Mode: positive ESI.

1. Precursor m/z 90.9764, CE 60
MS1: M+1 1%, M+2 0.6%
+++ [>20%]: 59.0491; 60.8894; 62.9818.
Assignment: Likely inorganic or metal-containing ion. This scan alone may not settle the call. Confidence 0.78. Elutes at 12.3 min.

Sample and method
MS platform: Thermo Q Exactive Orbitrap
Run type: pooled QC
Method: positive mode
This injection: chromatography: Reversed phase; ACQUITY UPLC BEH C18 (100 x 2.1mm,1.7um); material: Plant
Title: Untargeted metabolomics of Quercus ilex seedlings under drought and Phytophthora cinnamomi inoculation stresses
